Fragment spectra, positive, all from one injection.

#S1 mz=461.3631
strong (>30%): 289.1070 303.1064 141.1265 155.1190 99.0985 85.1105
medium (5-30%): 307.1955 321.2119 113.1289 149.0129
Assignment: Tentative composition C29H49O4+. This scan alone may not settle the call. Much of the strong signal is not assigned to this ion. RT = 16.5 min

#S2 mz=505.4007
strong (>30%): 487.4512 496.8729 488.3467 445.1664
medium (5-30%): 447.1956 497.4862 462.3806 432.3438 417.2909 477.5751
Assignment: Tentative composition C30H53N2O4+. This scan alone may not settle the call. Much of the strong signal is not assigned to this ion. RT = 16.6 min

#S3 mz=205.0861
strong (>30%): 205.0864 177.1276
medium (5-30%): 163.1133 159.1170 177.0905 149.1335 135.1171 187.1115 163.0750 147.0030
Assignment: Tentative composition C12H13O3+. This scan alone may not settle the call. RT = 16.6 min

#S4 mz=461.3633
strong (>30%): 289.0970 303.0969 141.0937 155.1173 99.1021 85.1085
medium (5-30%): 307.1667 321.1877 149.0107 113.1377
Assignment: Tentative composition C29H49O4+. This scan alone may not settle the call. Much of the strong signal is not assigned to this ion. RT = 16.7 min

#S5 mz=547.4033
strong (>30%): 120.9956 [C3H5O3S+]
medium (5-30%): 102.9849 [C3H3O2S+] 193.0170 [C6H9O5S+]
Assignment: Tentative composition C30H59O6S+. RT = 16.7 min

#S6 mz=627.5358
strong (>30%): 341.3055 [C21H41O3+] 627.5361 [C41H71O4+ (precursor)]
medium (5-30%): 95.0855 [C7H11+] 119.0857 [C9H11+] 203.1799 [C15H23+] 133.1014 [C10H13+] 91.0541 [C7H7+] 109.1013 [C8H13+] 105.0699 [C8H9+] 395.3165 [C24H43O4+]
Assignment: Tentative composition C41H71O4+. RT = 16.8 min

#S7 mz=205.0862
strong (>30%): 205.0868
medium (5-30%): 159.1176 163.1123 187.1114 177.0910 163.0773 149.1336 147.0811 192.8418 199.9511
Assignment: Tentative composition C12H13O3+. This scan alone may not settle the call. RT = 16.8 min

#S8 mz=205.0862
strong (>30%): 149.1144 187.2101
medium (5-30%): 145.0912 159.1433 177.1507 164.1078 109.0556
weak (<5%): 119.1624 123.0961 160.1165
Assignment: The ion is C12H13O3+. This scan alone may not settle the call. Much of the strong signal is not assigned to this ion. RT = 16.8 min

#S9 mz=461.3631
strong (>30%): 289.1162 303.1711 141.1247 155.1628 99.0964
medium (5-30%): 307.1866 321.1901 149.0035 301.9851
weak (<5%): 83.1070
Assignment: Tentative composition C29H49O4+. This scan alone may not settle the call. Much of the strong signal is not assigned to this ion. RT = 16.8 min

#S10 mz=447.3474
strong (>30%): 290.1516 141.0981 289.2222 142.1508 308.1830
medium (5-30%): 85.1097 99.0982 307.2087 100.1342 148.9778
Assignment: Tentative composition C28H47O4+. Much of the strong signal is not assigned to this ion. RT = 16.9 min

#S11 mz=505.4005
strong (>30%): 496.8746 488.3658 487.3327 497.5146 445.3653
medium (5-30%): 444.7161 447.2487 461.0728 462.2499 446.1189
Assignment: Tentative composition C30H53N2O4+. This scan alone may not settle the call. Much of the strong signal is not assigned to this ion. RT = 17.0 min

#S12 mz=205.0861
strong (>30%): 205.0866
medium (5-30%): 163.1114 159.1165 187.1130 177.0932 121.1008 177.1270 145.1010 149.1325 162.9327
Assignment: Tentative composition C12H13O3+. This scan alone may not settle the call. RT = 17.0 min

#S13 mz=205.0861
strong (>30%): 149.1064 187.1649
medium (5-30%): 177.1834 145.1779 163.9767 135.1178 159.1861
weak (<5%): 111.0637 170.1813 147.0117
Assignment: The ion is C12H13O3+. This scan alone may not settle the call. Much of the strong signal is not assigned to this ion. RT = 17.0 min

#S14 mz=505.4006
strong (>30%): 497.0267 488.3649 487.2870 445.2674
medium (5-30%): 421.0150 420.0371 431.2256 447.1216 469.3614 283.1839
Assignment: Tentative composition C30H53N2O4+. This scan alone may not settle the call. RT = 17.2 min

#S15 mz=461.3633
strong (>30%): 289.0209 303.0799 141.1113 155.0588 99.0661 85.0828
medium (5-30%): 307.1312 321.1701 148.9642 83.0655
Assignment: The ion is C29H49O4+. This scan alone may not settle the call. Much of the strong signal is not assigned to this ion. RT = 17.2 min

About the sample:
MS platform: LTQ Velos ETD
Run type: pooled QC
Method: lipidomics LC-MS/MS positive mode
Study: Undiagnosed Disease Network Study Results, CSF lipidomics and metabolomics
